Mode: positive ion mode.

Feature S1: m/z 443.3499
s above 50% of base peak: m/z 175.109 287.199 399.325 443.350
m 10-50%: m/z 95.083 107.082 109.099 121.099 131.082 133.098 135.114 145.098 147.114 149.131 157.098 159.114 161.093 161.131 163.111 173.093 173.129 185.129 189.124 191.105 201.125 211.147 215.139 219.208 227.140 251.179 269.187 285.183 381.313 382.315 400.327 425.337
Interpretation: Ranked ion formulas (unconfirmed): C27H48NaO3+ (95% of fragment height). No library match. tR 5.7 min.

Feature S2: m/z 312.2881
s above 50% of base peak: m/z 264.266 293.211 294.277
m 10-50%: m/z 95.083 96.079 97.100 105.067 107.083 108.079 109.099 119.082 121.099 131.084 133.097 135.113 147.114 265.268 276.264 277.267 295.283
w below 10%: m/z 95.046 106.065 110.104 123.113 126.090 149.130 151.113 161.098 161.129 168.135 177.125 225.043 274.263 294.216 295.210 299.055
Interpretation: The ion is C19H38NO2+. Some main peaks are unassigned, so the spectrum may be mixed. tR 5.7 min.

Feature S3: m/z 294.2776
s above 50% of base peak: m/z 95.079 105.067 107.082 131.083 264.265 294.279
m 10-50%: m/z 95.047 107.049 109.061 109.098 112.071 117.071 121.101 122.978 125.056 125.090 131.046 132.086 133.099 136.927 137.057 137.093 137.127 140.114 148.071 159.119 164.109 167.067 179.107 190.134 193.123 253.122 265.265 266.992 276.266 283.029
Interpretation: Tentative composition C19H36NO+. This scan alone may not settle the call. tR 5.7 min.

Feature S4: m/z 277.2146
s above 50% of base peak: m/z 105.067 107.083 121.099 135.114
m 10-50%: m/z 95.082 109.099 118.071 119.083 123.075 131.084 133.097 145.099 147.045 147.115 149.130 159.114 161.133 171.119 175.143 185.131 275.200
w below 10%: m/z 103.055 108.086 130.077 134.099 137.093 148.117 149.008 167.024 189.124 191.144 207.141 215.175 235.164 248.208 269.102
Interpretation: Tentative composition C18H29O2+. This scan alone may not settle the call. Some main peaks are unassigned, so the spectrum may be mixed. tR 5.8 min.

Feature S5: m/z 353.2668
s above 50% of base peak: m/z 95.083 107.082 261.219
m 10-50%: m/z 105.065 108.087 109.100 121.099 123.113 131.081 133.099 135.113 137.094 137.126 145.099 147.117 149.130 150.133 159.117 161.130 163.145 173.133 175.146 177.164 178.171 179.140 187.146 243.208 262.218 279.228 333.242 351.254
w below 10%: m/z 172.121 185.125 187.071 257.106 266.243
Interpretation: The ion is C21H37O4+. This scan alone may not settle the call. Some main peaks are unassigned, so the spectrum may be mixed. tR 5.8 min.

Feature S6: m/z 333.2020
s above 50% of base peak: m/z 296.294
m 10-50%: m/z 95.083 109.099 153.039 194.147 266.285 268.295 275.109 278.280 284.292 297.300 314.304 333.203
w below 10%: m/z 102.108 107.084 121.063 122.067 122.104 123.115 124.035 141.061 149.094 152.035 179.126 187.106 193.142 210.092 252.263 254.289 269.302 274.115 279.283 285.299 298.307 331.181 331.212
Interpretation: Tentative composition C18H30NaO4+. Another ion of the same compound would help confirm this. Some main peaks are unassigned, so the spectrum may be mixed. tR 5.8 min.

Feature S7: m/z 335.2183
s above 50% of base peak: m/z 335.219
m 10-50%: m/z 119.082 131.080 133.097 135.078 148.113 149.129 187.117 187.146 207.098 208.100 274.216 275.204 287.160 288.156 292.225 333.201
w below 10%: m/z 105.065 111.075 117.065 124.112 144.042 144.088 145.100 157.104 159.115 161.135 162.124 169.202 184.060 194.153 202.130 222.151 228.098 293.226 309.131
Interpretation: Likely formula C18H32O4 ([M+Na]+, ion C18H32NaO4+). tR 5.9 min.

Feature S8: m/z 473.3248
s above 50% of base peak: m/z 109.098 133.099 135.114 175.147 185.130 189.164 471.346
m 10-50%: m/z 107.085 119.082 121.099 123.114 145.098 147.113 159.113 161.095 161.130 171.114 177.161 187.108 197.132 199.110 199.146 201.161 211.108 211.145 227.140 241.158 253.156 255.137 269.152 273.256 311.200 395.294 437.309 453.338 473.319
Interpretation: The ion is C29H45O5+. This scan alone may not settle the call. Some main peaks are unassigned, so the spectrum may be mixed. tR 5.9 min.

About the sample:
Sample origin: Atta texana
Mass spectrometer: maXis
Method: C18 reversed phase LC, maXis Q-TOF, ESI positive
Extract: dichloromethane-methanol (2:1)
Material: fungus garden
Setting: fungus garden layer A
Dataset: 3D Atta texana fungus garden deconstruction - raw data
